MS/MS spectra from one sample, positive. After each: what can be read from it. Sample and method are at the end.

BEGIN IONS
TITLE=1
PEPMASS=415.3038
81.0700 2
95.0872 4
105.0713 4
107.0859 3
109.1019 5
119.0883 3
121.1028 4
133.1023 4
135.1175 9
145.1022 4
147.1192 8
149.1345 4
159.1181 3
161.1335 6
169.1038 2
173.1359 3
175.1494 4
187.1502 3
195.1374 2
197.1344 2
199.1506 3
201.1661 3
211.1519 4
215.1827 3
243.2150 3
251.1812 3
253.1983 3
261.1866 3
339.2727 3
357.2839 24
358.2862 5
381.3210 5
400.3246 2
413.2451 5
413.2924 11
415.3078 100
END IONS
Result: Low-mass fragments fit 145.1022 C11H13+, 135.1175 C10H15+, 109.1019 C8H13+, 107.0859 C8H11+, 81.0700 C6H9+. RT = 5.5 min

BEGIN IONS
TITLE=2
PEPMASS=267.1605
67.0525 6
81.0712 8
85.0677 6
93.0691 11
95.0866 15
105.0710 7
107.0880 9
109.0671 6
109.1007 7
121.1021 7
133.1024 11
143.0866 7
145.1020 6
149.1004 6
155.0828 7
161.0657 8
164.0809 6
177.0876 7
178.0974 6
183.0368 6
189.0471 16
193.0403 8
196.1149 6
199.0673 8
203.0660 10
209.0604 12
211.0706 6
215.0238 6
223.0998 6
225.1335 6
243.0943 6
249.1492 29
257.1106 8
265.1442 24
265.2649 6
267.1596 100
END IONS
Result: Likely formula C15H22O4 ([M+H]+, ion C15H23O4+). RT = 5.6 min

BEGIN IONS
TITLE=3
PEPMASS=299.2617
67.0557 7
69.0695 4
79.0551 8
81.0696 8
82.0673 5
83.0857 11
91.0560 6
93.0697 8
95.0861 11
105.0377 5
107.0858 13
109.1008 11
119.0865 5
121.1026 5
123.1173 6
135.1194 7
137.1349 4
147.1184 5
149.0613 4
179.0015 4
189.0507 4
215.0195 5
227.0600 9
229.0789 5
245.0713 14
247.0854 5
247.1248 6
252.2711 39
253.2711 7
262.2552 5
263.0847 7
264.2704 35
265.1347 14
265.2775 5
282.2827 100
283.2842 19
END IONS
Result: Low-mass fragments fit 95.0861 C7H11+, 93.0697 C7H9+, 83.0857 C6H11+, 81.0696 C6H9+, 79.0551 C6H7+. RT = 6.1 min

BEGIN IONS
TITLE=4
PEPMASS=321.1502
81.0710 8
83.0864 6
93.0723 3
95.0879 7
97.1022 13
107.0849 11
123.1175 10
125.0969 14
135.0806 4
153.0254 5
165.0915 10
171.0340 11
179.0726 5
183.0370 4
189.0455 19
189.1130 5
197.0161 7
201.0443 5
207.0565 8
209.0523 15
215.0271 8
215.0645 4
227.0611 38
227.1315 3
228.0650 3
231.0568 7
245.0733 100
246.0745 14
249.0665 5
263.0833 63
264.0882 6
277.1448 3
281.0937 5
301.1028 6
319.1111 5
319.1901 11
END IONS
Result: Reads as metal adduct ion. RT = 5.8 min

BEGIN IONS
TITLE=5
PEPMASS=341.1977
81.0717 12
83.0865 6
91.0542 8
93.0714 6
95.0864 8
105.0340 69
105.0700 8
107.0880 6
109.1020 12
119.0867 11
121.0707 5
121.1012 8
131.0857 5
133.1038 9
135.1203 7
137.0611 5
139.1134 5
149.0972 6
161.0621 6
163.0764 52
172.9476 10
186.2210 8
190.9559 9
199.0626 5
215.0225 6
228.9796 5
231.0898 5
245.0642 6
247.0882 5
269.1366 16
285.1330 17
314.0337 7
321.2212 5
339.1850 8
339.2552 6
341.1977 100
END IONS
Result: Losses from the precursor: C4H8 to 285.1330. Low-mass fragments fit 131.0857 C10H11+, 121.1012 C9H13+, 109.1020 C8H13+, 105.0700 C8H9+, 95.0864 C7H11+, 91.0542 C7H7+, 83.0865 C6H11+. RT = 5.9 min

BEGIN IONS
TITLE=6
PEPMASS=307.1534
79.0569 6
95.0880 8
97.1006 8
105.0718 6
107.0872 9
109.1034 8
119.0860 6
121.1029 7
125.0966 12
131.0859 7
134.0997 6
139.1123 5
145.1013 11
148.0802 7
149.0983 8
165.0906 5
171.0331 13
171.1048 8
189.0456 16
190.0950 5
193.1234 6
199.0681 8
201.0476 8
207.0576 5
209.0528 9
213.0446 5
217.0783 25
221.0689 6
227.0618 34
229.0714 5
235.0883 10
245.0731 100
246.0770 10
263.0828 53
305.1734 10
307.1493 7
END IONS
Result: Losses from the precursor: C6H10O5 to 145.1013. Low-mass fragments fit 145.1013 C11H13+, 139.1123 C9H15O+, 131.0859 C10H11+, 125.0966 C8H13O+, 119.0860 C9H11+, 97.1006 C7H13+. RT = 5.7 min

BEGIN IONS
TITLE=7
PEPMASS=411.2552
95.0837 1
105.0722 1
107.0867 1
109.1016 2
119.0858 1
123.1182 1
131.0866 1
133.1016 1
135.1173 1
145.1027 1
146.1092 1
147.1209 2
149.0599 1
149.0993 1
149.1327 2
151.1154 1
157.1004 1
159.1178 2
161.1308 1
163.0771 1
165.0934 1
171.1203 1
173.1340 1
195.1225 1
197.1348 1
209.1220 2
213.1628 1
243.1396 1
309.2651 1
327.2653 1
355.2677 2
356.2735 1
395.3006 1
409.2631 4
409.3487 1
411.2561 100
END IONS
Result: Low-mass fragments fit 159.1178 C12H15+, 149.1327 C11H17+, 135.1173 C10H15+, 133.1016 C10H13+, 119.0858 C9H11+, 109.1016 C8H13+. RT = 5.7 min

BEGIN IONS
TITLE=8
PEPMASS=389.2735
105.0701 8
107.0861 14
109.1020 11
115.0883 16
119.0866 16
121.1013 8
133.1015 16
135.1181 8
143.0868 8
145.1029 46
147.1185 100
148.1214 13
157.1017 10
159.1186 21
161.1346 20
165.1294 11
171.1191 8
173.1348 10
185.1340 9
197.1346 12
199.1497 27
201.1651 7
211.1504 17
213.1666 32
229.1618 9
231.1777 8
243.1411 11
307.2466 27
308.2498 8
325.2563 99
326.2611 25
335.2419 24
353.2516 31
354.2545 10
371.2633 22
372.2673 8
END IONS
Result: Losses from the precursor: H2O to 371.2633, 2 H2O to 353.2516, 3 H2O to 335.2419, CH2O2 + H2O to 325.2563. Low-mass fragments fit 157.1017 C12H13+, 133.1015 C10H13+, 121.1013 C9H13+, 119.0866 C9H11+, 109.1020 C8H13+, 107.0861 C8H11+, 105.0701 C8H9+. RT = 5.7 min

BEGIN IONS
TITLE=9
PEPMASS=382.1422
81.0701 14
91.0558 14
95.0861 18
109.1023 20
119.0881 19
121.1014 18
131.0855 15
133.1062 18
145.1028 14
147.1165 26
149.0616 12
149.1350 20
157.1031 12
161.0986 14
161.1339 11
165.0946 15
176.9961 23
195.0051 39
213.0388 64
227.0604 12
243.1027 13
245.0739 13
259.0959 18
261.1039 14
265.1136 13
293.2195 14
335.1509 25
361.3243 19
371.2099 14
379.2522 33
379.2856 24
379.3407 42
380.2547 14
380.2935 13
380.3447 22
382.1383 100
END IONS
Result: Low-mass fragments fit 147.1165 C11H15+, 131.0855 C10H11+, 121.1014 C9H13+, 109.1023 C8H13+, 95.0861 C7H11+, 81.0701 C6H9+. RT = 5.8 min

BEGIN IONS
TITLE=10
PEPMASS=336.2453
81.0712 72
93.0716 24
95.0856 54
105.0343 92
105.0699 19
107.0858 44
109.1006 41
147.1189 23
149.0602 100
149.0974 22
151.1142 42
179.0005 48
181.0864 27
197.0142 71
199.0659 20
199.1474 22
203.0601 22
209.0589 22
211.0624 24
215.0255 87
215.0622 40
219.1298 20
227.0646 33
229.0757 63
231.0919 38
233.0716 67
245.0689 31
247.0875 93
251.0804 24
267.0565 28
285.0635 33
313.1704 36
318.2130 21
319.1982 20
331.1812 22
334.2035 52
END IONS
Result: Low-mass fragments fit 109.1006 C8H13+, 107.0858 C8H11+, 105.0699 C8H9+, 95.0856 C7H11+. RT = 6.2 min

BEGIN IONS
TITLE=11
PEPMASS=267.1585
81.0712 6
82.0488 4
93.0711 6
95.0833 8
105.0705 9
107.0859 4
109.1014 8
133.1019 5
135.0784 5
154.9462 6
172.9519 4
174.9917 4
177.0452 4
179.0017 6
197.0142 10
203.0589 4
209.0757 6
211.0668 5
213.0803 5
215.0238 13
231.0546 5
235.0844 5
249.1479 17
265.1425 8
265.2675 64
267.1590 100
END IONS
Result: Ion formula probably C15H23O4+. RT = 6.3 min

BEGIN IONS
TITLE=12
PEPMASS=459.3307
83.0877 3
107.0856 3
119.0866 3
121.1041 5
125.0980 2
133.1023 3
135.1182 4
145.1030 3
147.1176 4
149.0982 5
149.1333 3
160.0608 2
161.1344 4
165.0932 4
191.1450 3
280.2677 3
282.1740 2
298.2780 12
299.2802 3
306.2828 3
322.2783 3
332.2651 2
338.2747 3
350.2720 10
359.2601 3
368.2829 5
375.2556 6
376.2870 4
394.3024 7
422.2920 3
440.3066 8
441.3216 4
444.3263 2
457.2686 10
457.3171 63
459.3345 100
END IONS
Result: Ion formula probably C25H47O7+. RT = 5.8 min

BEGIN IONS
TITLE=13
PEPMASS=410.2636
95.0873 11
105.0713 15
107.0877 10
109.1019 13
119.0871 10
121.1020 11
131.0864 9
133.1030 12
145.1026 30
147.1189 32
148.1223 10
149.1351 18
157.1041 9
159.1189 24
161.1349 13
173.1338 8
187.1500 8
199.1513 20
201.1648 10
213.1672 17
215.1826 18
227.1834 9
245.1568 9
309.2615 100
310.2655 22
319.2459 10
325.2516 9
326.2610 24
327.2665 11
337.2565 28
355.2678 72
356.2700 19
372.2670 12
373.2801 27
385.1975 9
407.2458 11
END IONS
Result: Low-mass fragments fit 131.0864 C10H11+, 121.1020 C9H13+, 109.1019 C8H13+. RT = 5.7 min

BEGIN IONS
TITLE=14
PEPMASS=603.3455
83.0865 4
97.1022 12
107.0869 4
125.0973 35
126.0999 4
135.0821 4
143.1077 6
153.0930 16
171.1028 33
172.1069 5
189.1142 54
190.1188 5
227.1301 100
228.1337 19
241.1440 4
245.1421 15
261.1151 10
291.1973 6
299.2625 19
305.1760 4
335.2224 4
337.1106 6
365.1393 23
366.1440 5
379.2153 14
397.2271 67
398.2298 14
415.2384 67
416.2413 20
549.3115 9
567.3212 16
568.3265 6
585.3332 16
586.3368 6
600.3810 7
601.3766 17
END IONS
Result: Losses from the precursor: H2O to 585.3332, 2 H2O to 567.3212. Low-mass fragments fit 97.1022 C7H13+. Formula candidates: C36H47N2O6+ (86% of fragment height). RT = 5.8 min

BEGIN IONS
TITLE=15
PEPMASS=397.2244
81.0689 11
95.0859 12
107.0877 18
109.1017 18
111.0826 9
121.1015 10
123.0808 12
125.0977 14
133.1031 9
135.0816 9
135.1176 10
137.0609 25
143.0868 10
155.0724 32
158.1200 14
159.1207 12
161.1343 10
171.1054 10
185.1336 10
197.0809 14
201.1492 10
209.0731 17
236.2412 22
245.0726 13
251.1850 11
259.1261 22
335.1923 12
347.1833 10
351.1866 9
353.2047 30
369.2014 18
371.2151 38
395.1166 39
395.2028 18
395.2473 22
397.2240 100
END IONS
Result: Low-mass fragments fit 135.1176 C10H15+, 121.1015 C9H13+, 109.1017 C8H13+, 95.0859 C7H11+. RT = 5.8 min

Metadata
Source: Homo sapiens
Instrument: impact
Material: feces
Extract: methanol-water (1:1)
Clinical group: healthy
Method: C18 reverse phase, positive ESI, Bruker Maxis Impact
Dataset: SEED Grants - - Fecal
Keywords: GNPS, SEED Grants, Metabolomics, Fecal
MassIVE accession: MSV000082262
